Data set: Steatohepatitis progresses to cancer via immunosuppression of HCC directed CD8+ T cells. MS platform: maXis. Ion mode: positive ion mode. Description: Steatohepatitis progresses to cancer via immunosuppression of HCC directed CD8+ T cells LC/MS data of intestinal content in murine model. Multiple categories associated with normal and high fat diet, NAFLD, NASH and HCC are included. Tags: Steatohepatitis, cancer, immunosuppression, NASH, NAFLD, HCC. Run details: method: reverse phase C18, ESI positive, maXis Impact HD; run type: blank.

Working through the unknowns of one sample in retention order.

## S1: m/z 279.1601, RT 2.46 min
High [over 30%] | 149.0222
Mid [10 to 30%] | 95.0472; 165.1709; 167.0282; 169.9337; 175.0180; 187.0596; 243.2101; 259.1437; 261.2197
Best ion formula, uncertain: C16H23O4+. Much of the strong signal is not assigned to this ion.

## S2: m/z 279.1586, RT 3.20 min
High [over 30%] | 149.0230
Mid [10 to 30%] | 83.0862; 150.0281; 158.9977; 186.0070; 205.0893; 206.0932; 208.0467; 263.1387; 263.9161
Tentatively Dibutyl phthalate, CCCCOC(=O)c1ccccc1C(=O)OCCCC or a related isomer (C16H22O4, [M+H]+). Likely class: Benzene and substituted derivatives.
Peaks: m/z 149.0230 C8H5O3+ (C8H18O lost) | m/z 83.0862 C6H11+ (C10H12O4 lost)
Ranked candidates for C16H22O4 [M+H]+: Dibutyl phthalate, CCCCOC(=O)c1ccccc1C(=O)OCCCC (32%) | Butyl isobutyl phthalate, CCCCOC(=O)c1ccccc1C(=O)OCC(C)C (9%) | something else (59%)

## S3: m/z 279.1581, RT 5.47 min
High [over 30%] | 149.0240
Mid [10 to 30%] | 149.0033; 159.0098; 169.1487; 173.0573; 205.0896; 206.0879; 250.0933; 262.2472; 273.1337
Best ion formula, uncertain: C16H23O4+. Much of the strong signal is not assigned to this ion.

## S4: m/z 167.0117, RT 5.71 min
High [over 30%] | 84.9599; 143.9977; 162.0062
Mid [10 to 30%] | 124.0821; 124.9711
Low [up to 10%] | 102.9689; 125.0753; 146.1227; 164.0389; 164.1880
Likely calcium adduct ion: CaC5H7N2O2+.

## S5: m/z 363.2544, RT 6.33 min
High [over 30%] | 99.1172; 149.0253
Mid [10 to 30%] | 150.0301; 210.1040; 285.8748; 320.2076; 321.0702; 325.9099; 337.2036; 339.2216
Best ion formula, uncertain: C22H35O4+. Much of the strong signal is not assigned to this ion.

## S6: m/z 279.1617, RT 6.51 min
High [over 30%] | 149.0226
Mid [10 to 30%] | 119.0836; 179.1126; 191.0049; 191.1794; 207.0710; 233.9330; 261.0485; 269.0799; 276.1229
Best ion formula, uncertain: C16H23O4+. A better scan would help confirm this. Much of the strong signal is not assigned to this ion.

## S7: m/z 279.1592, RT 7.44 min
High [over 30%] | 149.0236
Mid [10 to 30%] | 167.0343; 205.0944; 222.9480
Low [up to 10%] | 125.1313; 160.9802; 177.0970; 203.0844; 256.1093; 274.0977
C16H23O4+; most likely C16H22O4 as [M+H]+. No structure assigned. Likely class: Benzene and substituted derivatives.
Peaks: m/z 167.0343 C8H7O4+ (C8H16 lost) | m/z 149.0236 C8H5O3+ (C8H18O lost) | m/z 125.1313 C9H17+ (C7H6O4 lost)
Ranked candidates for C16H22O4 [M+H]+: Dibutyl phthalate, CCCCOC(=O)c1ccccc1C(=O)OCCCC (11%) | Diisobutyl phthalate, CC(C)COC(=O)c1ccccc1C(=O)OCC(C)C (7%) | Octyl hydrogen phthalate, CCCCCCCCOC(=O)c1ccccc1C(=O)O (3%) | something else (79%)

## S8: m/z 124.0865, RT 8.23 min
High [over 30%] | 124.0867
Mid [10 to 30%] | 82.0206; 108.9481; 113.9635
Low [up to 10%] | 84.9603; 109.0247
Ion formula C6H10N3+; adduct and structure open. A better scan would help confirm this.

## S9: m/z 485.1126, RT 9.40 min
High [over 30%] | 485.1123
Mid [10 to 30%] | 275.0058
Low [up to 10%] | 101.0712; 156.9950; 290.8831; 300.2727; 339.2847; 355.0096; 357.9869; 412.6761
Not annotated.
